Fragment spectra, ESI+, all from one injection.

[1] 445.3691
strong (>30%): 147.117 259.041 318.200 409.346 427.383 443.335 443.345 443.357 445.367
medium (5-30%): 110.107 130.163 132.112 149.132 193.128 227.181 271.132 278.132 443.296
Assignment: Ion formula probably C29H49O3+. Observed at 8.0 min.

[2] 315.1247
strong (>30%): 149.062 [C9H9O2+ (*CCOC(=O)c1ccccc1)]
medium (5-30%): 105.034 [C7H5O+ benzoyl] 150.067
weak (<5%): 106.041 140.931 146.861 147.054 149.020 149.037 159.113 176.074 181.148 209.126 280.181
Assignment: Likely Diethylene glycol dibenzoate, O=C(OCCOCCOC(=O)c1ccccc1)c1ccccc1 (C18H18O5, [M+H]+). This scan alone may not settle the call. (p = 0.83). Observed at 8.1 min.
Possible structures for C18H18O5 [M+H]+ (probability): Diethylene glycol dibenzoate, O=C(OCCOCCOC(=O)c1ccccc1)c1ccccc1: 83% | none of these: 17%

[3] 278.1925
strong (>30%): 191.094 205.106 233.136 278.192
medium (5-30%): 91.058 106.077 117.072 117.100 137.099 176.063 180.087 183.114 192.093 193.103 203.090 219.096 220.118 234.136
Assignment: Ion formula probably C20H24N+. Much of the strong signal is not assigned to this ion. Observed at 8.1 min.

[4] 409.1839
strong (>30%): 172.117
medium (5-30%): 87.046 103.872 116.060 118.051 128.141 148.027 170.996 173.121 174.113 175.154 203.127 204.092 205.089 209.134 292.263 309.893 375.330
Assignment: Fragments with one fitting formula: 118.051 C4H8NO3+, 87.046 C4H7O2+. Observed at 8.2 min.

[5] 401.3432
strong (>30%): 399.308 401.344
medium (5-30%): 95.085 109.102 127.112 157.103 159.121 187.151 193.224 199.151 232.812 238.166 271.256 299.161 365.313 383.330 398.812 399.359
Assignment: Ion formula probably C27H45O2+. Observed at 8.2 min.

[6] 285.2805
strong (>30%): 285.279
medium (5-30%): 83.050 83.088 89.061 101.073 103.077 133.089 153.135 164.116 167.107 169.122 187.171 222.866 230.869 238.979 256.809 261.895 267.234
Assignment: Ion formula probably C18H37O2+. Observed at 8.2 min.

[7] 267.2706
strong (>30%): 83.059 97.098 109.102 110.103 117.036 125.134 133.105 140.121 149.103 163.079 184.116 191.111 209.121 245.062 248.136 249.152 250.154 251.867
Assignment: Ion formula C18H35O+; adduct and structure open. This scan alone may not settle the call. Much of the strong signal is not assigned to this ion. Observed at 8.2 min.

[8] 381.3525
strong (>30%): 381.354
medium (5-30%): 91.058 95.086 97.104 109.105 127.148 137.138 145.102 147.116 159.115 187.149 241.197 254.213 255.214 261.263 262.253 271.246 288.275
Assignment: Ion formula probably C28H45+. This scan alone may not settle the call. Observed at 8.2 min.

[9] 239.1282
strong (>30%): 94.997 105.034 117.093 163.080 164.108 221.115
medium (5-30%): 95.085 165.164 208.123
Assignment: Ion formula probably C13H19O4+. Observed at 8.3 min.

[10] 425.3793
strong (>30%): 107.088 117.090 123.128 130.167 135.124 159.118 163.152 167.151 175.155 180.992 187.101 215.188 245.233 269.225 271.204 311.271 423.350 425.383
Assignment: Ion formula probably C30H49O+. Much of the strong signal is not assigned to this ion. Observed at 8.3 min.

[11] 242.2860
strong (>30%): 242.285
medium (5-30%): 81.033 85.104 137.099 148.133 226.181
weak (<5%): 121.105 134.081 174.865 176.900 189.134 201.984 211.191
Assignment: Ion formula probably C16H36N+. Observed at 8.4 min.

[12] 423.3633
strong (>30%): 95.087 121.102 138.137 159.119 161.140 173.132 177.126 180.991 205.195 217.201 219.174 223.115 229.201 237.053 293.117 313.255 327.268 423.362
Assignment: Ion formula probably C30H47O+. This scan alone may not settle the call. Observed at 8.4 min.

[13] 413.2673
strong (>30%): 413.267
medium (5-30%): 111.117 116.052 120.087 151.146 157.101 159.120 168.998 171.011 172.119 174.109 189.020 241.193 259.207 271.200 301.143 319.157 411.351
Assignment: Ion formula probably C24H38NaO4+. This scan alone may not settle the call. Observed at 8.4 min.

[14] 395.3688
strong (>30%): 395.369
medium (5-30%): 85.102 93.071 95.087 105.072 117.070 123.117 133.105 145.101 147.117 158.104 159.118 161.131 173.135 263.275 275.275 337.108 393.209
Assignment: Ion formula probably C29H47+. Observed at 8.5 min.

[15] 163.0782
strong (>30%): 163.076 [precursor]
medium (5-30%): 105.034 [C7H5O+ (loss of C3H6O)] 116.950
Assignment: Ion formula probably C10H11O2+. This scan alone may not settle the call. (p = 0.81). Observed at 8.5 min.
Possible structures for C10H10O2 [M+H]+ (probability): Benzoylacetone, CC(=O)CC(=O)c1ccccc1: 18% | Allyl benzoate, C=CCOC(=O)c1ccccc1: 9% | 1-(7-methoxycyclohepta-1,3,4,6-tetraen-1-yl)ethanone, COC1=CC=C=CC=C1C(C)=O: 6% | none of these: 67%

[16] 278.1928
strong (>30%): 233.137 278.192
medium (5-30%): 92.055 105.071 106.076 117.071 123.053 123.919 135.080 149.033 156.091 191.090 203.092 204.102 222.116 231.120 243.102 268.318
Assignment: Ion formula probably C20H24N+. Much of the strong signal is not assigned to this ion. Observed at 8.6 min.

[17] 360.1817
strong (>30%): 163.078 [C10H11O2+]
medium (5-30%): 102.008 103.077 [C5H11O2+] 105.034 [C7H5O+] 107.085 [C8H11+] 113.136 116.059 147.088 158.983 164.084 165.081 211.073 242.285 263.156 267.270 299.268 339.714 343.148
Assignment: Ion formula probably C20H26NO5+. (p = 0.81). Observed at 8.6 min.

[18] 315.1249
strong (>30%): 149.062 [C9H9O2+]
medium (5-30%): 90.052 105.035 [C7H5O+] 150.064 151.068 151.120 160.959 207.058 313.210
weak (<5%): 106.037 143.049 [C10H7O+] 149.030 169.084 169.125 183.174 241.145 267.001 281.167
Assignment: Likely formula C18H18O5 ([M+H]+, ion C18H19O5+). This scan alone may not settle the call. (p = 0.79). Observed at 8.6 min.
Possible structures for C18H18O5 [M+H]+ (probability): Diethylene glycol dibenzoate, O=C(OCCOCCOC(=O)c1ccccc1)c1ccccc1: 31% | none of these: 69%

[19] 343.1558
strong (>30%): 105.036 [C7H5O+] 163.077 [C10H11O2+]
medium (5-30%): 81.936 91.056 [C7H7+] 106.039 127.148 132.102 154.088 164.081 181.180 215.057 216.988 259.182 309.205 327.209 328.203 341.256 341.368
Assignment: Tentatively Di(propylene glycol) dibenzoate, CC(COCC(C)OC(=O)c1ccccc1)OC(=O)c1ccccc1 or a related isomer (C20H22O5, [M+H]+). (p = 0.57). Observed at 8.6 min.
Possible structures for C20H22O5 [M+H]+ (probability): Di(propylene glycol) dibenzoate, CC(COCC(C)OC(=O)c1ccccc1)OC(=O)c1ccccc1: 43% | 2-(2-benzoyloxypropoxy)propyl benzoate, CC(COC(=O)c1ccccc1)OCC(C)OC(=O)c1ccccc1: 22% | 3-(3-benzoyloxypropoxy)propyl benzoate, O=C(OCCCOCCCOC(=O)c1ccccc1)c1ccccc1: 11% | none of these: 24%

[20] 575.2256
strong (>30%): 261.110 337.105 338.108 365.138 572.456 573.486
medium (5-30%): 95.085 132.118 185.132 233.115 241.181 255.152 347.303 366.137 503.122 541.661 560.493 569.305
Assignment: Ion formula probably C31H36NaO9+. This scan alone may not settle the call. Observed at 8.7 min.

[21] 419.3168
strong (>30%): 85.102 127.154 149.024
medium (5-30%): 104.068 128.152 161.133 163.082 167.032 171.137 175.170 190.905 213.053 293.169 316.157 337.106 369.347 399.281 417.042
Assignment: Ion formula probably C26H43O4+. Much of the strong signal is not assigned to this ion. Observed at 8.8 min.

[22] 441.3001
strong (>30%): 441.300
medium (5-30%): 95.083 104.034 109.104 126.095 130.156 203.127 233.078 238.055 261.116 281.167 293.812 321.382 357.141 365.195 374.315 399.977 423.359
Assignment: Ion formula C26H42NaO4+; adduct and structure open. Another ion of the same compound would help confirm this. Observed at 8.9 min.

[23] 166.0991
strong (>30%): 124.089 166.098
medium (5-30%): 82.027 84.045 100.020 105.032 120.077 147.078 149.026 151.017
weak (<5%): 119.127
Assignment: Ion formula probably C8H12N3O+. This scan alone may not settle the call. Observed at 8.9 min.

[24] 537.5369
strong (>30%): 282.282 [C18H36NO+] 299.308 [C18H39N2O+] 537.537 [precursor]
medium (5-30%): 281.296 [C18H37N2+] 283.284
weak (<5%): 225.109 284.285 300.307 310.311 [C20H40NO+] 337.105 366.183 535.419
Assignment: Tentatively N-[2-(hexadecanoylamino)ethyl]hexadecanamide, CCCCCCCCCCCCCCCC(=O)NCCNC(=O)CCCCCCCCCCCCCCC or a related isomer (C34H68N2O2, [M+H]+). Likely class: Fatty Acyls. (p = 0.64). Observed at 9.1 min.
Possible structures for C34H68N2O2 [M+H]+ (probability): N-[2-(hexadecanoylamino)ethyl]hexadecanamide, CCCCCCCCCCCCCCCC(=O)NCCNC(=O)CCCCCCCCCCCCCCC: 64% | none of these: 36%

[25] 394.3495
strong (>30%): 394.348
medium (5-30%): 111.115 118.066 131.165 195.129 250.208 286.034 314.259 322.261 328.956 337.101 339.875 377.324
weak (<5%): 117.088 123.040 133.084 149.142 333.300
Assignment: Losses from the precursor: NH3 to 377.324. Fragments with one fitting formula: 149.142 C5H17N4O+. Observed at 9.1 min.

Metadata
Sample origin: Homo sapiens
Mass spectrometer: maXis
Preparation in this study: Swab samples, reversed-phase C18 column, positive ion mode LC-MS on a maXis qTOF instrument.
Method: C18 column, positive mode, maXis
Material: skin swab, hand
Title: Surferbiome Morocco
